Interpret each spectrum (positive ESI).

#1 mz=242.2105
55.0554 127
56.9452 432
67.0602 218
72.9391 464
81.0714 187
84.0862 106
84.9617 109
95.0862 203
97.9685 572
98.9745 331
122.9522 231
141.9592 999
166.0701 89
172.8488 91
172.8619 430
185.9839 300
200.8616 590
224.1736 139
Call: Ion formula probably C14H28NO2+. This scan alone may not settle the call. Some main peaks are unassigned, so the spectrum may be mixed. Retention 24.2 min.

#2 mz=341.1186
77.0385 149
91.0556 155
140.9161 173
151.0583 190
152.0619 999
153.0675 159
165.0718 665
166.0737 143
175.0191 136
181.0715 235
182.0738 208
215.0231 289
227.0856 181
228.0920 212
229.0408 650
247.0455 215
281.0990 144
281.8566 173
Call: Losses from the precursor: C2H4O2 to 281.0990. Fragments with one fitting formula: 77.0385 C6H5+. No confident formula. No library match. Retention 23.4 min.

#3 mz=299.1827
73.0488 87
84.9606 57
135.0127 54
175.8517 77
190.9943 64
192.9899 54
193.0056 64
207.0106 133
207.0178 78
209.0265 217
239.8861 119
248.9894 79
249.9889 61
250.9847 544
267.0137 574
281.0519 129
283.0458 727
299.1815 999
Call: Ion formula probably C14H28NaO5+. Another ion of the same compound would help confirm this. Some main peaks are unassigned, so the spectrum may be mixed. Retention 23.5 min.

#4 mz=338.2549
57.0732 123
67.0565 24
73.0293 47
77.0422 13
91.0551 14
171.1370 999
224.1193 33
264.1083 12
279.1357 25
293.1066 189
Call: Ion formula probably C16H36NO6+. This scan alone may not settle the call. Retention 23.9 min.

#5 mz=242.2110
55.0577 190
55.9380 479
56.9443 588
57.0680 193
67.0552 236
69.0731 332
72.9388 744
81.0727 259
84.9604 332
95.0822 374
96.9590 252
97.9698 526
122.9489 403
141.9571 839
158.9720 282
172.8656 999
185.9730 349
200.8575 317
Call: Ion formula probably C14H28NO2+. This scan alone may not settle the call. Some main peaks are unassigned, so the spectrum may be mixed. Retention 24.1 min.

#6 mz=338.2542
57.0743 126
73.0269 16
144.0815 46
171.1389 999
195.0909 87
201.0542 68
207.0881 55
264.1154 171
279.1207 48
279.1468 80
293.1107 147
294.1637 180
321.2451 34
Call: Formula candidates: C16H36NO6+, score 0.11. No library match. Retention 23.9 min.

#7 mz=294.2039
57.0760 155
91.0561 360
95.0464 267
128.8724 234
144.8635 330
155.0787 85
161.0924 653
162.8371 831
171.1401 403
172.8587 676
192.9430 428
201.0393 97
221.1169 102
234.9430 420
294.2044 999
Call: Ion formula probably C15H29NNaO3+. Another ion of the same compound would help confirm this. Retention 23.7 min.

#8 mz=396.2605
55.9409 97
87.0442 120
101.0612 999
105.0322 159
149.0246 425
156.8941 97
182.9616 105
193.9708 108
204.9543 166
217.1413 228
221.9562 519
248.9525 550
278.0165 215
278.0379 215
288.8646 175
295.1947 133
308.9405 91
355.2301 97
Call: Fragments with one fitting formula: 87.0442 C4H7O2+. No confident formula. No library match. Retention 24.0 min.

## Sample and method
Source given for the study: vinegar
Acquired on: Agilent 5977B,  TripleTOF5600
Material: commercial vinegar
Dataset: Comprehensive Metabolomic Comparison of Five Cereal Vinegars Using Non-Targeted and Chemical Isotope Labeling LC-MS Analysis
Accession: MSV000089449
